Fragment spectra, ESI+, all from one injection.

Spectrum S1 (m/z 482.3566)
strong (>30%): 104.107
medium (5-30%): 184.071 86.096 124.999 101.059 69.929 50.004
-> Likely the lipid LPC O-16:0 (C24H52NO6P, [M+H]+). Estimated probability 0.84. Observed at 1307 s.
Peak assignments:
86.096 C5H12N+
101.059 C5H9O2+
104.107 C5H14NO+
124.999 C2H6O4P+
184.071 C5H15NO4P+

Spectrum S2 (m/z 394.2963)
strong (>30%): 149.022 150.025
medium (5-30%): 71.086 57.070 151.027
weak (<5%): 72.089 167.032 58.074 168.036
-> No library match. No formula scored well. Small ions: 71.086 C5H11+, 57.070 C4H9+. Observed at 1294 s.

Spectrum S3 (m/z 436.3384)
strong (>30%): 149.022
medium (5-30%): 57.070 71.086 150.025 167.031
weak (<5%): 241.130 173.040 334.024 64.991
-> Ion C26H46NO4+, likely [M+NH4]+ of C26H42O4; structure open. Likely class: Benzene and substituted derivatives. Estimated probability 0.91. Observed at 1304 s.
Candidates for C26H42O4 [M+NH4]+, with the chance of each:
Dinonyl phthalate, CCCCCCCCCOC(=O)c1ccccc1C(=O)OCCCCCCCCC: 0.11
Octyl decyl phthalate, CCCCCCCCCCOC(=O)c1ccccc1C(=O)OCCCCCCCC: 0.05
1-O-heptyl 2-O-undecyl benzene-1,2-dicarboxylate, CCCCCCCCCCCOC(=O)c1ccccc1C(=O)OCCCCCCC: 0.04
bis(2-ethylheptyl) benzene-1,2-dicarboxylate, CCCCCC(CC)COC(=O)c1ccccc1C(=O)OCC(CC)CCCCC: 0.03
something else: 0.77
Peak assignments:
57.070 C4H9+
71.086 C5H11+
149.022 C8H5O3+

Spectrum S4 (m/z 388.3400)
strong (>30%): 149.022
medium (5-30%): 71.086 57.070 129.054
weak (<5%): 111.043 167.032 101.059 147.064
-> The ion is C22H46NO4+. Observed at 1294 s.

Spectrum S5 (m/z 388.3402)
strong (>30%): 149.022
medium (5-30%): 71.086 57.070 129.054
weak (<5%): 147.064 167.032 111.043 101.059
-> The ion is C22H46NO4+. Observed at 1305 s.

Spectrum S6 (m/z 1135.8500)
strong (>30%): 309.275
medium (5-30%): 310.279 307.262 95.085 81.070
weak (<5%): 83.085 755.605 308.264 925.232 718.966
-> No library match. No formula scored well. Small ions: 95.085 C7H11+, 81.070 C6H9+. Observed at 1284 s.

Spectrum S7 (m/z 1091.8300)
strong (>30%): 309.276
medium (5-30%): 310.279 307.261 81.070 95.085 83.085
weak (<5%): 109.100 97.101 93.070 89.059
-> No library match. No formula scored well. Small ions: 95.085 C7H11+, 83.085 C6H11+, 81.070 C6H9+. Observed at 1280 s.

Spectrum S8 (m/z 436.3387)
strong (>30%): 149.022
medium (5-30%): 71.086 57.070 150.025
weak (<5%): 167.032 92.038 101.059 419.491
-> Ion C26H46NO4+, likely [M+NH4]+ of C26H42O4; structure open. Estimated probability 0.92. Observed at 1315 s.
Candidates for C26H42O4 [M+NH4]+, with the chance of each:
Dinonyl phthalate, CCCCCCCCCOC(=O)c1ccccc1C(=O)OCCCCCCCCC: 0.11
Octyl decyl phthalate, CCCCCCCCCCOC(=O)c1ccccc1C(=O)OCCCCCCCC: 0.05
1-O-heptyl 2-O-undecyl benzene-1,2-dicarboxylate, CCCCCCCCCCCOC(=O)c1ccccc1C(=O)OCCCCCCC: 0.04
bis(2-ethylheptyl) benzene-1,2-dicarboxylate, CCCCCC(CC)COC(=O)c1ccccc1C(=O)OCC(CC)CCCCC: 0.03
something else: 0.77
Peak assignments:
57.070 C4H9+
71.086 C5H11+
149.022 C8H5O3+
167.032 C8H7O4+

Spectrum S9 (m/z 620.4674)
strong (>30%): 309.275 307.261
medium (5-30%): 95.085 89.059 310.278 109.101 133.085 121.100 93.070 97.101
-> Ion C33H66NO9+, likely [M+NH4]+ of C33H62O9; structure open. Some main peaks are unassigned, so the spectrum may be mixed. Observed at 1282 s.

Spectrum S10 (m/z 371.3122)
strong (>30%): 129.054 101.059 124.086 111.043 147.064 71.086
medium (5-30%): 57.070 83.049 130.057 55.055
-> Likely Di(2-ethylhexyl) adipate, CCCCC(CC)COC(=O)CCCCC(=O)OCC(CC)CCCC (C22H42O4, [M+H]+). Estimated probability 0.87. Observed at 1279 s.
Candidates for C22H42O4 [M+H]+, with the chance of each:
Di(2-ethylhexyl) adipate, CCCCC(CC)COC(=O)CCCCC(=O)OCC(CC)CCCC: 0.87
something else: 0.13
Peak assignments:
55.055 C4H7+
57.070 C4H9+ (piece *CCCC)
71.086 C5H11+
83.049 C5H7O+
101.059 C5H9O2+
111.043 C6H7O2+
129.054 C6H9O3+
147.064 C6H11O4+

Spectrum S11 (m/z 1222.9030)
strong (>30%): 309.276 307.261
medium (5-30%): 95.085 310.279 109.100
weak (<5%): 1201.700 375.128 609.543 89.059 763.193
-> Ion C66H128NO18+, likely [2M+NH4]+ of C33H62O9; structure open. This ion alone may not settle the call. Estimated probability 0.88. Observed at 1274 s.
Peak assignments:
95.085 C7H11+
109.100 C8H13+
307.261 C20H35O2+
309.276 C20H37O2+

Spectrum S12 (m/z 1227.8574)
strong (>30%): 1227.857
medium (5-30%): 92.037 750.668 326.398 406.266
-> The ion is C66H124NaO18+. This ion alone may not settle the call. Observed at 1273 s.

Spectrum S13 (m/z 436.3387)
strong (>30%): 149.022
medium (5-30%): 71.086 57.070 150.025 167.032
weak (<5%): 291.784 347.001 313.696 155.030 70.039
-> Ion C26H46NO4+, likely [M+NH4]+ of C26H42O4; structure open. Estimated probability 0.92. Observed at 1312 s.
Candidates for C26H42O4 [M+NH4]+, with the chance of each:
Dinonyl phthalate, CCCCCCCCCOC(=O)c1ccccc1C(=O)OCCCCCCCCC: 0.11
Octyl decyl phthalate, CCCCCCCCCCOC(=O)c1ccccc1C(=O)OCCCCCCCC: 0.05
1-O-heptyl 2-O-undecyl benzene-1,2-dicarboxylate, CCCCCCCCCCCOC(=O)c1ccccc1C(=O)OCCCCCCC: 0.04
bis(2-ethylheptyl) benzene-1,2-dicarboxylate, CCCCCC(CC)COC(=O)c1ccccc1C(=O)OCC(CC)CCCCC: 0.03
something else: 0.77
Peak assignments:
57.070 C4H9+
71.086 C5H11+
149.022 C8H5O3+
167.032 C8H7O4+

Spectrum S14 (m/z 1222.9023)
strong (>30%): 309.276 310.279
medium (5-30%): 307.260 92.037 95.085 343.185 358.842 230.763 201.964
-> Ion C66H128NO18+, likely [2M+NH4]+ of C33H62O9; structure open. This ion alone may not settle the call. Estimated probability 0.88. Observed at 1279 s.
Peak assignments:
95.085 C7H11+
307.260 C20H35O2+
309.276 C20H37O2+

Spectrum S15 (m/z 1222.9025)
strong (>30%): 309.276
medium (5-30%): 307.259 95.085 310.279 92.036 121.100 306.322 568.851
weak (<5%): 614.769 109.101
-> Ion C66H128NO18+, likely [2M+NH4]+ of C33H62O9; structure open. This ion alone may not settle the call. Estimated probability 0.88. Observed at 1280 s.
Peak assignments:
95.085 C7H11+
109.101 C8H13+
121.100 C9H13+
309.276 C20H37O2+

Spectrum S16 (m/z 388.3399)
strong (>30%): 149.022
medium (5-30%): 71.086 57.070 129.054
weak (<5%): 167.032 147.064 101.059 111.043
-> The ion is C22H46NO4+. Observed at 1315 s.

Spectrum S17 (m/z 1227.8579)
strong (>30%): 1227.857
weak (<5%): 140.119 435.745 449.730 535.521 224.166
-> Tentative composition C66H124NaO18+. This ion alone may not settle the call. Observed at 1275 s.

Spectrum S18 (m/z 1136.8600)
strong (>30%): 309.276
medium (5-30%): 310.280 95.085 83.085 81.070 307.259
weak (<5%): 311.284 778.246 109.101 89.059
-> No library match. No formula scored well. Small ions: 95.085 C7H11+, 83.085 C6H11+, 81.070 C6H9+. Observed at 1277 s.

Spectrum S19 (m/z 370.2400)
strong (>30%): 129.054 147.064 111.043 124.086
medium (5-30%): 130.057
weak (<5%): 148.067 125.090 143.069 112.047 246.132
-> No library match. Candidate ion formulas, none certain: C16H36NO8+ (60% of fragment height). Small ions: 124.086 C6H10N3+, 111.043 C6H7O2+. Observed at 1279 s.

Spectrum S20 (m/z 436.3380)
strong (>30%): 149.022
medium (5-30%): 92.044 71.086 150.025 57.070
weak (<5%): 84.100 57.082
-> [M+NH4]+ of C26H42O4; probably Diisononyl phthalate, CC(C)CCCCCCOC(=O)c1ccccc1C(=O)OCCCCCCC(C)C or a near isomer. Estimated probability 0.84. Observed at 1290 s.
Candidates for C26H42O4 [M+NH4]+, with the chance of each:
Diisononyl phthalate, CC(C)CCCCCCOC(=O)c1ccccc1C(=O)OCCCCCCC(C)C: 0.39
Bis(3,5,5-trimethylhexyl) phthalate, CC(CCOC(=O)c1ccccc1C(=O)OCCC(C)CC(C)(C)C)CC(C)(C)C: 0.06
Dinonyl phthalate, CCCCCCCCCOC(=O)c1ccccc1C(=O)OCCCCCCCCC: 0.04
something else: 0.51
Peak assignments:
57.070 C4H9+
71.086 C5H11+
149.022 C8H5O3+

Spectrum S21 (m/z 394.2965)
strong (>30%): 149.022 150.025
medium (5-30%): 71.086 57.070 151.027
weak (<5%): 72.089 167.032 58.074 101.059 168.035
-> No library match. No formula scored well. Small ions: 71.086 C5H11+, 57.070 C4H9+. Observed at 1305 s.

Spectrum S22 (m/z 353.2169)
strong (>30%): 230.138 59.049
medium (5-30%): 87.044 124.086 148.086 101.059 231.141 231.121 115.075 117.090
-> Likely magnesium adduct ion: MgC13H35N3O4S+. This scan alone may not settle the call. Estimated probability 0.69. Observed at 1296 s.

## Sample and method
Sample origin: Theonella swinhoei
Instrument: Q Exactive
Run details: strain: yellow chemotype; material: whole sponge
Data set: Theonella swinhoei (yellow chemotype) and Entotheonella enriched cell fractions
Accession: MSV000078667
